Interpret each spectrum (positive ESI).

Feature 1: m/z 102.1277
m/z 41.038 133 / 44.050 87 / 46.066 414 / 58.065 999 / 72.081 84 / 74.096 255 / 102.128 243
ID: [M+H]+ of C6H15N, probably Triethylamine, CCN(CC)CC. Class: Organonitrogen compounds. Estimated probability 0.80.
Chance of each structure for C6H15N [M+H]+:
  0.80 Triethylamine, CCN(CC)CC
  0.20 none of these

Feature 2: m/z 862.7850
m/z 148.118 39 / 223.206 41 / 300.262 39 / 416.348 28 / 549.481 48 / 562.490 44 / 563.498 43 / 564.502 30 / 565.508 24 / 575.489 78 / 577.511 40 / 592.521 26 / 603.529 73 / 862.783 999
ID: Composition C54H104NO6+; not identified further.

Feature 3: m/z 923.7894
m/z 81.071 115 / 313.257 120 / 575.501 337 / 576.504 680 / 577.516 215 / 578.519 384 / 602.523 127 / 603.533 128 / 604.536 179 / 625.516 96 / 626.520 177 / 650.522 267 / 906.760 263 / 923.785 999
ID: Composition C59H104NO6+; not identified further. What was isolated is the M+1 isotope of that ion.

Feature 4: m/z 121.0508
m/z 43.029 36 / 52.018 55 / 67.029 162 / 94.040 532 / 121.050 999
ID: [M+H]+ of C5H4N4, probably Purine, c1ncc2nc[nH]c2n1. Estimated probability 0.86.
Chance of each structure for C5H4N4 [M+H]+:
  0.86 Purine, c1ncc2nc[nH]c2n1
  0.14 none of these

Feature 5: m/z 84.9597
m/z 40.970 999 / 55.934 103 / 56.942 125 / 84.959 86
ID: Likely inorganic or metal-containing ion. Estimated probability 0.80.

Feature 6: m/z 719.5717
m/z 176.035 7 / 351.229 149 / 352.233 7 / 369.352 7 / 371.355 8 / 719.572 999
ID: Probably CE 22:6, C49H76O2, as [M+Na]+. Estimated probability 0.79.

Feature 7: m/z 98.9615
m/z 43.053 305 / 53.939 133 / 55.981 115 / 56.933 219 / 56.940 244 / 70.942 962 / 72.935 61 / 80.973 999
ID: Likely inorganic or metal-containing ion. Estimated probability 0.80.

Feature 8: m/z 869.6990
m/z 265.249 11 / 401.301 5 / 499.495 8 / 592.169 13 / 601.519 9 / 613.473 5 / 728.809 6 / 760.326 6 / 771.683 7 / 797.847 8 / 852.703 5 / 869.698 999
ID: Composition C53H98KO6+; not identified further. Another ion of the same compound would help confirm this.

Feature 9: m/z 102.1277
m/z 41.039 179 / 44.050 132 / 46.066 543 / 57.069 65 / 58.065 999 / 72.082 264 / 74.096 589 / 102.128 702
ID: [M+H]+ of C6H15N, probably Triethylamine, CCN(CC)CC. Class: Organonitrogen compounds. Estimated probability 0.80.
Chance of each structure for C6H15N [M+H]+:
  0.80 Triethylamine, CCN(CC)CC
  0.20 none of these

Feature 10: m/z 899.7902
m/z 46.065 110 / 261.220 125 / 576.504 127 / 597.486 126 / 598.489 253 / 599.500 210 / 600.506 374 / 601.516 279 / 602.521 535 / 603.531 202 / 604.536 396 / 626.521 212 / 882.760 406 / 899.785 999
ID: Neutral losses: NH3 to 882.760. Low-mass fragments fit 46.065 C2H8N+.

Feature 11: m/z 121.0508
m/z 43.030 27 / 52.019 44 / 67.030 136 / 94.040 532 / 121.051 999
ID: [M+H]+ of C5H4N4, probably Purine, c1ncc2nc[nH]c2n1. Estimated probability 0.86.
Chance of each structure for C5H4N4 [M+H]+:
  0.86 Purine, c1ncc2nc[nH]c2n1
  0.14 none of these

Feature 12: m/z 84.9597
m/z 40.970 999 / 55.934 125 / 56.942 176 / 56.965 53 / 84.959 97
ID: Likely inorganic or metal-containing ion. Estimated probability 0.80.

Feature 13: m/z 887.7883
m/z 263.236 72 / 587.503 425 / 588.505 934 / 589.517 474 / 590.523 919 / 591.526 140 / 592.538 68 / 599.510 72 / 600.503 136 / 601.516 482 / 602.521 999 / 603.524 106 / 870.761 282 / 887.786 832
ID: Composition C56H104NO6+; not identified further. What was isolated is the M+1 isotope of that ion.

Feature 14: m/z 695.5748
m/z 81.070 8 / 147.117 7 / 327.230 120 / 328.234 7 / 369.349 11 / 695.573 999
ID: Probably CE 20:4, C47H76O2, as [M+Na]+. Estimated probability 0.78.

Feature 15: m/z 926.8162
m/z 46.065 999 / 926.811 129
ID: Tentative composition C59H108NO6+. Estimated probability 0.78.

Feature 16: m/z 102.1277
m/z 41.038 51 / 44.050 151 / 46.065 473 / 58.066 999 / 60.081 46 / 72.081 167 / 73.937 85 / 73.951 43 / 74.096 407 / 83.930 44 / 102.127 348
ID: [M+H]+ of C6H15N, probably Triethylamine, CCN(CC)CC. Class: Organonitrogen compounds. Estimated probability 0.80.
Chance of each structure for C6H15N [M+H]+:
  0.80 Triethylamine, CCN(CC)CC
  0.20 none of these

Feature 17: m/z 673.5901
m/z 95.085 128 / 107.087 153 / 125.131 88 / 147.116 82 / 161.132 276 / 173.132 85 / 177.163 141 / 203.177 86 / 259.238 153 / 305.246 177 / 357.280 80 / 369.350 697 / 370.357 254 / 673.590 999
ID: Probably CE 18:1, C45H78O2, as [M+Na]+. Estimated probability 0.76.

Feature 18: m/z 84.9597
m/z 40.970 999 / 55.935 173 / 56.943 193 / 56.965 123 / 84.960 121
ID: Likely inorganic or metal-containing ion. Estimated probability 0.80.

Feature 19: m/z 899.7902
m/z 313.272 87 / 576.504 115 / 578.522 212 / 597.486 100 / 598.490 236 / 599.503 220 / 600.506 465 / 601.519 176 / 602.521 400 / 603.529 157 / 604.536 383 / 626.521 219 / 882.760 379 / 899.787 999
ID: Composition C57H104NO6+; not identified further. What was isolated is the M+1 isotope of that ion.

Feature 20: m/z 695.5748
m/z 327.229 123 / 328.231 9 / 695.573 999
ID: A weak lead: CE 20:4, C47H76O2, [M+Na]+. Estimated probability 0.50.

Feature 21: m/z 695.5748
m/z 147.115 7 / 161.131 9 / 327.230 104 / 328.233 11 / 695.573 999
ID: Probably CE 20:4, C47H76O2, as [M+Na]+. Estimated probability 0.78.

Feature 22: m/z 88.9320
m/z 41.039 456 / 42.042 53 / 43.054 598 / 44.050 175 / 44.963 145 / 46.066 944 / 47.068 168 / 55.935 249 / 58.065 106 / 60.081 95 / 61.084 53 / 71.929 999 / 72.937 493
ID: Probably not a sample metabolite as such: iron adduct ion, FeHO2+. Estimated probability 0.97.

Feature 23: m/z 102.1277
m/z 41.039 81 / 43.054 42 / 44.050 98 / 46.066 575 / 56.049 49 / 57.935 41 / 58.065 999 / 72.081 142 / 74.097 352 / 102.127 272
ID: [M+H]+ of C6H15N, probably Triethylamine, CCN(CC)CC. Class: Organonitrogen compounds. Estimated probability 0.80.
Chance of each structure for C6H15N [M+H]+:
  0.80 Triethylamine, CCN(CC)CC
  0.20 none of these

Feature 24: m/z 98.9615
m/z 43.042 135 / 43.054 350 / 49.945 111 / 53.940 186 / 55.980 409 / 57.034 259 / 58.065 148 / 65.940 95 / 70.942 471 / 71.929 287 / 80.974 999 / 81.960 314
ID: Likely inorganic or metal-containing ion. Estimated probability 0.80.

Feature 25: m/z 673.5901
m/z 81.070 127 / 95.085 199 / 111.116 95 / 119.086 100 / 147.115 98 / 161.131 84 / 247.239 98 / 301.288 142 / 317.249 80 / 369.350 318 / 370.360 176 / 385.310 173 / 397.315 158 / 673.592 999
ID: Low-mass fragments fit 95.085 C7H11+, 81.070 C6H9+.

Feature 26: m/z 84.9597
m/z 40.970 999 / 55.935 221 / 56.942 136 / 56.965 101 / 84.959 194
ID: Likely inorganic or metal-containing ion. Estimated probability 0.80.

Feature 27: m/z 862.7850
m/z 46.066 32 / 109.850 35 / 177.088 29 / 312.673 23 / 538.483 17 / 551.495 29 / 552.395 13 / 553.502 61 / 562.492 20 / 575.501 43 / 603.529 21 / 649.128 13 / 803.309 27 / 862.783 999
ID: Tentative composition C54H104NO6+.

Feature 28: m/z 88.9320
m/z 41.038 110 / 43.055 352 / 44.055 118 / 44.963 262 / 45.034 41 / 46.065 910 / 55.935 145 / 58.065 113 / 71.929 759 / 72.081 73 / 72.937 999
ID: Probably not a sample metabolite as such: iron adduct ion, FeHO2+. Estimated probability 0.97.

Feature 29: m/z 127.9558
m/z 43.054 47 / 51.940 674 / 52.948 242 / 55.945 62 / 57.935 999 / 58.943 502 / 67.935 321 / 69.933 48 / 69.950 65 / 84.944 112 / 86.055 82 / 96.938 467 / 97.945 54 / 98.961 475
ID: Likely inorganic or metal-containing ion. Estimated probability 0.80.

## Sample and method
Organism or sample type: Homo sapiens
Acquired on: 6545 Q-TOF LC/MS
Dose: 30 uL injection
Study: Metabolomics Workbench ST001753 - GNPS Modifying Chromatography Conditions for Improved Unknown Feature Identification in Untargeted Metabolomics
